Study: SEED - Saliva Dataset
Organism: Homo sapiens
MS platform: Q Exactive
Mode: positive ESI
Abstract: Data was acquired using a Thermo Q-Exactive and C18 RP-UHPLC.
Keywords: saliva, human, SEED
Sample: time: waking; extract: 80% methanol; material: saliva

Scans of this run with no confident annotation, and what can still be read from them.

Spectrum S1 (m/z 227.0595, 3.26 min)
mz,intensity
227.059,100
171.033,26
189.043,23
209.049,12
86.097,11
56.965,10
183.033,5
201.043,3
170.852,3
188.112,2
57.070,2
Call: Reads as metal adduct ion. Confidence 0.97.

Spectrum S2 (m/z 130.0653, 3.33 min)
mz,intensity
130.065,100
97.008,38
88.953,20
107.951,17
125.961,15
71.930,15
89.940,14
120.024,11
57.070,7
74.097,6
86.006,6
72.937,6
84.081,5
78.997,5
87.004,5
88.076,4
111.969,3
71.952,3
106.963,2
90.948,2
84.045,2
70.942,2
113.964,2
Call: Ion formula probably C9H8N+.

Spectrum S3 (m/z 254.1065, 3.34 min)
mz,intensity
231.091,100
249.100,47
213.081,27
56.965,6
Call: Reads as metal adduct ion. Confidence 0.59.

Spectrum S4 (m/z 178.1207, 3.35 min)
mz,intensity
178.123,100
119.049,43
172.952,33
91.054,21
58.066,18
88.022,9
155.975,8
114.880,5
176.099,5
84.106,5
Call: Ion C11H16NO+, likely [M+H]+ of C11H15NO; structure open. Confidence 0.88.

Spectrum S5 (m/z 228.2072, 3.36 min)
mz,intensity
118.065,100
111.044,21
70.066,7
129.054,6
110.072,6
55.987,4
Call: Ion formula probably C12H26N3O+. This scan alone may not settle the call. Confidence 0.70.

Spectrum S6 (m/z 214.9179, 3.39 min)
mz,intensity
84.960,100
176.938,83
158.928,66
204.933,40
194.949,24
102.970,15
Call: Reads as inorganic or metal-containing ion. Confidence 0.80.

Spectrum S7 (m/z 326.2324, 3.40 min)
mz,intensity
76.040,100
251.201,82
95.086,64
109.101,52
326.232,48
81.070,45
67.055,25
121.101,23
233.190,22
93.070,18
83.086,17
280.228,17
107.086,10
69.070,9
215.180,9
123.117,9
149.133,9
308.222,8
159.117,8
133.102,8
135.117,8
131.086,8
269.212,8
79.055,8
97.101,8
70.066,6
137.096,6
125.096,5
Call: Losses from the precursor: CH2O2 to 280.228, C2H5NO2 to 251.201. Tentatively the lipid FA 16:2;O amide of glycine (C18H31NO4, [M+H]+). Confidence 0.69.

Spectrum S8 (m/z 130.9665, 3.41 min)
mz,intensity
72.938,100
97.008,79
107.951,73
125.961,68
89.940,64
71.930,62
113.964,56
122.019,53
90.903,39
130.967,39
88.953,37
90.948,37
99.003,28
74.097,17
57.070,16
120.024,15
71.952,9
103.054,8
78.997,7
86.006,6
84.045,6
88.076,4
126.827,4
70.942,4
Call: Probably not a sample metabolite as such: iron adduct ion, FeC2H5NO2+. Confidence 0.97.

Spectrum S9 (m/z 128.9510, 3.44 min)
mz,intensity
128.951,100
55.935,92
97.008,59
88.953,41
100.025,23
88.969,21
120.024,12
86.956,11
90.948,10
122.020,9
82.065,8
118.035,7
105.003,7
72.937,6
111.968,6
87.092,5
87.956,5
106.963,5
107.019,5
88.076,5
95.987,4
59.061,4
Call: Reads as inorganic or metal-containing ion. Confidence 0.80.

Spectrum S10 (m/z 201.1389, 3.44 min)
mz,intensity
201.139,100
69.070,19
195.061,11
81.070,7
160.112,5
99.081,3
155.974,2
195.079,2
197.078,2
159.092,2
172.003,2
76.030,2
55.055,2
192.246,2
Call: Losses from the precursor: C3H6 to 159.092. Ion formula probably C13H17N2+. Confidence 0.86.

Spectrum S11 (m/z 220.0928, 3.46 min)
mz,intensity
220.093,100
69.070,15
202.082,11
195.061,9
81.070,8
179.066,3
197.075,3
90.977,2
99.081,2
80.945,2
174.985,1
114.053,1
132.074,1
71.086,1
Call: Losses from the precursor: H2O to 202.082. Low-mass fragments fit 99.081 C6H11O+, 81.070 C6H9+, 71.086 C5H11+. No confident formula. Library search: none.

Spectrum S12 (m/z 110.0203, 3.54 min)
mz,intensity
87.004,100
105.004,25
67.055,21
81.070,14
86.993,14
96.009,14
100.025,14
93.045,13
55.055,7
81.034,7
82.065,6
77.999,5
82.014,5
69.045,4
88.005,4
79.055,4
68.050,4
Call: Probably not a sample metabolite as such: magnesium adduct ion, MgC2H4N3O+. This scan alone may not settle the call. Confidence 0.89.

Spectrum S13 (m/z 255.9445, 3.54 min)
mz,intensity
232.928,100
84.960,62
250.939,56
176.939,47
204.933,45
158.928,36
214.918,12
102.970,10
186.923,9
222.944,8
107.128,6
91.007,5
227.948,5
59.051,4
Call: Reads as inorganic or metal-containing ion. Confidence 0.80.

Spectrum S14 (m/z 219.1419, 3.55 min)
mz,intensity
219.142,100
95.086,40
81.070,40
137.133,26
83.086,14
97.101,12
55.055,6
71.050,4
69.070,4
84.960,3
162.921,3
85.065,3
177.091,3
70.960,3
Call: Ion C11H23O2S+, likely [M+H]+ of C11H22O2S; structure open. Confidence 0.71.

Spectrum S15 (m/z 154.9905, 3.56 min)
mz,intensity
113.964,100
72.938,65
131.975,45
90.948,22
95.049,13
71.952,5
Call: Reads as inorganic or metal-containing ion. Confidence 0.80.

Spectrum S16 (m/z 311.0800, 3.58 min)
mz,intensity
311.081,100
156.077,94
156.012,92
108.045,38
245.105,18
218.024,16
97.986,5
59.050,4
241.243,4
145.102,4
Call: Likely Sulfadimethoxine, COc1cc(NS(=O)(=O)c2ccc(N)cc2)nc(OC)n1 (C12H14N4O4S, [M+H]+). Class: Benzene and substituted derivatives. Confidence 0.77.
Structure candidates for C12H14N4O4S [M+H]+, most likely first: Sulfadimethoxine, COc1cc(NS(=O)(=O)c2ccc(N)cc2)nc(OC)n1 0.77; sulphamoprine, COc1cc(OC)nc(NS(=O)(=O)c2ccc(N)cc2)n1 0.09; Sulfadoxine, COc1ncnc(NS(=O)(=O)c2ccc(N)cc2)c1OC 0.05; other 0.09

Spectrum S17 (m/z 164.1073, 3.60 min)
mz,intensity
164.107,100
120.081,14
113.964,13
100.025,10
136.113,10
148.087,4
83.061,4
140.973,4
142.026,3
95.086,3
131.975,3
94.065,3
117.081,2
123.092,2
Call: Losses from the precursor: CO to 136.113. Ion formula C10H14NO+; adduct and structure open.

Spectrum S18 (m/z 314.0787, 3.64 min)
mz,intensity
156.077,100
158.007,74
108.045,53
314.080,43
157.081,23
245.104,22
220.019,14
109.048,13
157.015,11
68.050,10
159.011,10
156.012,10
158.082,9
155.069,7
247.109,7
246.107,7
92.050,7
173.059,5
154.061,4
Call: Low-mass fragments fit 156.077 C6H10N3O2+, 108.045 C6H6NO+, 68.050 C4H6N+. No confident formula. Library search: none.

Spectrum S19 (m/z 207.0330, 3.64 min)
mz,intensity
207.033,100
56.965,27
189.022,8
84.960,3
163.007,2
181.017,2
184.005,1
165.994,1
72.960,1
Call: Reads as inorganic or metal-containing ion. Confidence 0.80.
